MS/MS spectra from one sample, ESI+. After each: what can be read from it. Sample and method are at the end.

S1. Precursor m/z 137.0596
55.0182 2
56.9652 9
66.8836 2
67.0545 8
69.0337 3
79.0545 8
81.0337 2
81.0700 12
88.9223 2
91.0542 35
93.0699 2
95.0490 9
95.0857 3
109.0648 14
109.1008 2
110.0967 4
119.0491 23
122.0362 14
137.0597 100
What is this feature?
Ion C8H9O2+, likely [M+H]+ of C8H8O2; structure open. Elutes at 39 s.
Structure candidates for C8H8O2 [M+H]+, most likely first: 3,4-Dihydroxystyrene, C=Cc1ccc(O)c(O)c1 8%; 3-ethylcyclohexa-3,5-diene-1,2-dione, CCC1=CC=CC(=O)C1=O 7%; cycloocta-5,7-diene-1,4-dione, O=C1C=CC=CC(=O)CC1 4%; other 81%

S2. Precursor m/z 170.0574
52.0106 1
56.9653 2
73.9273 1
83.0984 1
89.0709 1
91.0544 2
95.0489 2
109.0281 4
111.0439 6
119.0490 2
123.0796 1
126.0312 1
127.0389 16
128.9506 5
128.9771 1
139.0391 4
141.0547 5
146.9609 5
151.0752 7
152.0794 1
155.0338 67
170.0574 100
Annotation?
Candidate ion formulas, none certain: C4H13NO4P+ (59% of fragment height). Small ions: 155.0338 C7H7O4+, 141.0547 C7H9O3+, 127.0389 C6H7O3+, 111.0439 C6H7O2+, 109.0281 C6H5O2+. Elutes at 54 s.

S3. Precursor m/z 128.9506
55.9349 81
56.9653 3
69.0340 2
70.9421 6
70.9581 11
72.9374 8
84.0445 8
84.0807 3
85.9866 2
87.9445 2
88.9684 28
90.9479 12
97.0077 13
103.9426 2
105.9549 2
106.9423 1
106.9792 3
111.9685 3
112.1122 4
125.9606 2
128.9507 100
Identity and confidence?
Reads as inorganic or metal-containing ion. Elutes at 46 s.

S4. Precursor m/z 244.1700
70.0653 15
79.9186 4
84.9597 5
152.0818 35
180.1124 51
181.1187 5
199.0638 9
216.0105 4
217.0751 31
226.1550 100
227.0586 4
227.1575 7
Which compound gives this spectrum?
Small ions: 70.0653 C4H8N+. Elutes at 61 s.

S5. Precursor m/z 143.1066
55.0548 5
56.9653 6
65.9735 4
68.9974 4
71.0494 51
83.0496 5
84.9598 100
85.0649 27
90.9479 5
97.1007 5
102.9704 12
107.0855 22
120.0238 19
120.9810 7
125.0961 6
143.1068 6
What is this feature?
Composition C8H15O2+; not identified further. Elutes at 49 s.

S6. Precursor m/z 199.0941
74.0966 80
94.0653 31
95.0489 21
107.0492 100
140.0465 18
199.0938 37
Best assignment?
Small ions: 94.0653 C6H8N+. Elutes at 64 s.

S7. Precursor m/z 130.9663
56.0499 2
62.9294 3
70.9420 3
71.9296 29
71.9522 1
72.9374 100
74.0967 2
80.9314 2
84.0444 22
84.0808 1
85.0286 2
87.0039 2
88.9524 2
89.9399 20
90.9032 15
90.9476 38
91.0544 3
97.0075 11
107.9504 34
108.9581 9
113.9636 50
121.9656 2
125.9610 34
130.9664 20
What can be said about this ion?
Reads as inorganic or metal-containing ion. Elutes at 44 s.

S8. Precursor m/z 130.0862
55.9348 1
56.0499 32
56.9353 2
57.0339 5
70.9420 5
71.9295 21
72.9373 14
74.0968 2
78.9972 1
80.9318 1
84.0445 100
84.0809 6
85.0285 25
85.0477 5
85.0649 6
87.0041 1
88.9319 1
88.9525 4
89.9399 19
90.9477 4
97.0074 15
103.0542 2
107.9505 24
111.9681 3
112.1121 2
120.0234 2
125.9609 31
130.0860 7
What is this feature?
Ion C6H12NO2+, likely [M+H]+ of C6H11NO2; structure open. Elutes at 38 s.

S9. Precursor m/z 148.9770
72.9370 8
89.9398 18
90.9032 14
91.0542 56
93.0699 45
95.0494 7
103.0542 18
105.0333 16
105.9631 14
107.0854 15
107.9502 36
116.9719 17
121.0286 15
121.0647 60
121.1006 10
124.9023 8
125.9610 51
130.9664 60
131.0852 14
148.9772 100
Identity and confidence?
Reads as iron adduct ion (FeC2H7NO3+). Elutes at 45 s.

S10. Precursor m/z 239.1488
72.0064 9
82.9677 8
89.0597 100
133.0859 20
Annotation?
Tentatively pentaethylene glycol, OCCOCCOCCOCCOCCO (C10H22O6, [M+H]+). Elutes at 53 s.
Structure candidates for C10H22O6 [M+H]+, most likely first: pentaethylene glycol, OCCOCCOCCOCCOCCO 68%; other 32%

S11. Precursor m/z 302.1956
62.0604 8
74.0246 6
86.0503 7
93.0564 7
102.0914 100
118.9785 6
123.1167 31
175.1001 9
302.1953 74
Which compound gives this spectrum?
Tentatively CC1(C)CC(OC(=O)CCC(=O)O)CC(C)(C)N1CCO (C15H27NO5, [M+H]+). Elutes at 42 s.
Structure candidates for C15H27NO5 [M+H]+, most likely first: CC1(C)CC(OC(=O)CCC(=O)O)CC(C)(C)N1CCO 70%; other 30%

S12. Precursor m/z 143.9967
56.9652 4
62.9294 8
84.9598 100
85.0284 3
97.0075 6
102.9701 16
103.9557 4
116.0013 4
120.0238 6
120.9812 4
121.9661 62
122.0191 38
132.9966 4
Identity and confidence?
Reads as inorganic or metal-containing ion. Elutes at 48 s.

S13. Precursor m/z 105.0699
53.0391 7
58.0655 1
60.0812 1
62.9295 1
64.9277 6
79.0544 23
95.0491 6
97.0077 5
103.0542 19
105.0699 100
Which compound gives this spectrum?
Composition C8H9+; not identified further. Elutes at 39 s.

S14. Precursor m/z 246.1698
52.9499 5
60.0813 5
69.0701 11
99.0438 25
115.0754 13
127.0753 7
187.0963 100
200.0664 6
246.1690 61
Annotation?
Ion C12H24NO4+, likely [M]+ of C12H24NO4; structure open. Elutes at 60 s.

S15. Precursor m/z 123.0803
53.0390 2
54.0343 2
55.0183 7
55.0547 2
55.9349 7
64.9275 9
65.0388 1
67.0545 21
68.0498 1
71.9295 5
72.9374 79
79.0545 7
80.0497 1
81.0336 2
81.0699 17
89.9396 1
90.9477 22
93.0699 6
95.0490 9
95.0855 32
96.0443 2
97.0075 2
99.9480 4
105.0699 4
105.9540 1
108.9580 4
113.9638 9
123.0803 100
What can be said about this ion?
Ion C8H11O+, likely [M+H]+ of C8H10O; structure open. Elutes at 38 s.

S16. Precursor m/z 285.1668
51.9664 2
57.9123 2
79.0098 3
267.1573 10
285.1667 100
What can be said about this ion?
Ion formula probably C13H26NaO5+. Elutes at 60 s.

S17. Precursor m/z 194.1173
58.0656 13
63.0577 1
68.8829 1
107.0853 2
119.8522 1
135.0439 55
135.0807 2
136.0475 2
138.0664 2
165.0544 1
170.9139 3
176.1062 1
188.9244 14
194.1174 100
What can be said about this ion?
Tentatively (4-carboxyphenyl)methyl-trimethylazanium, C[N+](C)(C)Cc1ccc(C(=O)O)cc1 or a related isomer (C11H16NO2, [M]+). Elutes at 64 s.
Structure candidates for C11H16NO2 [M]+, most likely first: (4-carboxyphenyl)methyl-trimethylazanium, C[N+](C)(C)Cc1ccc(C(=O)O)cc1 39%; (3-carboxyphenyl)methyl-trimethylazanium, C[N+](C)(C)Cc1cccc(C(=O)O)c1 3%; other 58%

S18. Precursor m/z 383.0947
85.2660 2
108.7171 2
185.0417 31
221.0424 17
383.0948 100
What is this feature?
Ion C15H20NaO10+, likely [M+Na]+ of C15H20O10; structure open. Elutes at 53 s.
Structure candidates for C15H20O10 [M+Na]+, most likely first: Glucosyringic acid, COc1cc(C(=O)O)cc(OC)c1OC1OC(CO)C(O)C(O)C1O 14%; Benzoic acid + 1O, 2MeO, O-Hex, COc1cc(C(=O)OC2OC(CO)C(O)C(O)C2O)cc(OC)c1O 8%; COc1cc(C(=O)OC2OC(CO)C(O)C(O)C2O)cc(O)c1OC 3%; other 75%

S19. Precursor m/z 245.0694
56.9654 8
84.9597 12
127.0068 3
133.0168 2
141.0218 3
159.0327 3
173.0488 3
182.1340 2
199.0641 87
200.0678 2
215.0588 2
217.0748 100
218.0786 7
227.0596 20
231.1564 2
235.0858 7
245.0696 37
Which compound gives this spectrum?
Reads as metal adduct ion. Elutes at 51 s.

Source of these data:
Organism or sample type: Homo sapiens
Acquired on: Q Exactive
This injection: treatment: sleep restriction/sleep loss; material: stool; time: visit 2; extract: ethanol-water (9:1); method: C18 reverse phase, positive mode, Q Exactive
Data set: ONR Primary - Stool
Repository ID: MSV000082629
